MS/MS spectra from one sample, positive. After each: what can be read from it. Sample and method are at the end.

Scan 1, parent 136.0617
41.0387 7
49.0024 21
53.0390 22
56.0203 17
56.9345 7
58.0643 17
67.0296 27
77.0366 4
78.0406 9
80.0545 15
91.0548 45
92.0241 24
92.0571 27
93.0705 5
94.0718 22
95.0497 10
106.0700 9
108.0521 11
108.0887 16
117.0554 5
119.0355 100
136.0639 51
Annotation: Mass differences fit NH3 to 119.0355. Small ions: 95.0497 C6H7O+, 67.0296 C3H3N2+, 58.0643 C3H8N+.

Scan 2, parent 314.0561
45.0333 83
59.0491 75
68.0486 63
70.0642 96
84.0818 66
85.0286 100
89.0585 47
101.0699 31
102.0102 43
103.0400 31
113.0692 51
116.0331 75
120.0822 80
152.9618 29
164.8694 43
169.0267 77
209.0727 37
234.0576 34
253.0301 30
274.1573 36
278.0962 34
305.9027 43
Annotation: Tentative formulas, best first: C10H12N5O5S+ (77% of fragment height). Small ions: 116.0331 C4H6NO3+, 101.0699 C4H9N2O+, 89.0585 C4H9O2+, 85.0286 C4H5O2+, 84.0818 C5H10N+, 70.0642 C4H8N+, 59.0491 C3H7O+, 45.0333 C2H5O+. Possible markers: 89.0585 (polyethylene glycol unit), 84.0818 (lysine or pipecolate immonium), 70.0642 (proline immonium).

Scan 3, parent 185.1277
43.0184 12 C2H3O+
43.0550 18 C3H7+
44.0505 97 C2H6N+
51.9403 9
56.0495 19 C3H6N+
56.9422 13
57.0579 10
68.9822 20
69.0697 13 C5H9+
70.0647 13 C4H8N+
72.0445 60 C3H6NO+
83.0353 10
86.0962 100 C5H12N+ (loss of C4H5NO2)
87.9697 9
101.0690 14
112.0764 10 C6H10NO+ (loss of C3H7NO)
112.1121 19 C7H14N+ (loss of C2H3NO2)
114.0919 29 C6H12NO+ (loss of C3H5NO)
121.0976 12 C4H13N2O2+ (loss of C5H4)
124.9872 11
128.0613 8
167.0533 9
Annotation: Ion C9H17N2O2+, likely [M+H]+ of C9H16N2O2; structure open. Class: Carboxylic acids and derivatives. Confidence 0.89.
Possible structures for C9H16N2O2 [M+H]+ (probability): 3-methyl-6-(2-methylpropyl)piperazine-2,5-dione, CC(C)CC1NC(=O)C(C)NC1=O, p=0.44; not listed, p=0.56

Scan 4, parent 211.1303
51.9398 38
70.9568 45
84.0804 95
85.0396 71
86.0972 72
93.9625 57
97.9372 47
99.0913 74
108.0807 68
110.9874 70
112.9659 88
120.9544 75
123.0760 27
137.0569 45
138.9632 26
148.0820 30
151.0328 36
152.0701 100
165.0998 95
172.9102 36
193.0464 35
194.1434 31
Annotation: No annotation.

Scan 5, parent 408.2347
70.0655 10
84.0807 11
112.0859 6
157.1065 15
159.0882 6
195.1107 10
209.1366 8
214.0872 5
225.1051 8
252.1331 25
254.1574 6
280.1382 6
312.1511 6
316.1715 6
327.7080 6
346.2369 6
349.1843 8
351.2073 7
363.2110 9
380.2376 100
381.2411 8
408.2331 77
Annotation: Mass differences fit CO to 380.2376. Small ions: 84.0807 C5H10N+, 70.0655 C4H8N+.

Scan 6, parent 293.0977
56.0509 3
69.0698 5 C5H9+
70.0649 5 C4H8N+
74.0595 5 C3H8NO+
84.0813 7 C5H10N+
85.0626 4
86.0596 7 C4H8NO+
95.0589 4 C5H7N2+
104.0702 4 C4H10NO2+
114.0553 12 C5H8NO2+
122.0657 4
132.0650 100 C5H10NO3+
136.0752 6 C8H10NO+
154.9697 6
160.0592 68 C6H10NO4+ (*CCN(CC(=O)O)CC(=O)O)
188.0367 4
188.0719 6
230.1006 4
248.8995 4
Annotation: [M+H]+ of C10H16N2O8, probably EDTA, O=C(O)CN(CCN(CC(=O)O)CC(=O)O)CC(=O)O. Class: Carboxylic acids and derivatives. Confidence 0.75.
Possible structures for C10H16N2O8 [M+H]+ (probability): EDTA, O=C(O)CN(CCN(CC(=O)O)CC(=O)O)CC(=O)O, p=0.75; CC(=O)ON(CCN(CC(=O)O)CC(=O)O)CC(=O)O, p=0.05; O=CC(O)N(CCN(CC(=O)O)CC(=O)O)CC(=O)O, p=0.05; not listed, p=0.15

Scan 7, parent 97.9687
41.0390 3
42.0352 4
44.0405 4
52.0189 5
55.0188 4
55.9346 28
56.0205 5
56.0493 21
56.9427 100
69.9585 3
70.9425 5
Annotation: Reads as inorganic or metal-containing ion. Confidence 0.80.

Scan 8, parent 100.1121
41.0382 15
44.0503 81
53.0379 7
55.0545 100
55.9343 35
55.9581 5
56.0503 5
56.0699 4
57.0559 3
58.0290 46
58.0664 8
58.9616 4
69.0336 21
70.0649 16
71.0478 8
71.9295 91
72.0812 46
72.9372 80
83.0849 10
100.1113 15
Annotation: Ion C6H14N+, likely [M+H]+ of C6H13N; structure open.

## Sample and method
Sample origin: Homo sapiens
Instrument: 6545 Q-TOF LC/MS
Data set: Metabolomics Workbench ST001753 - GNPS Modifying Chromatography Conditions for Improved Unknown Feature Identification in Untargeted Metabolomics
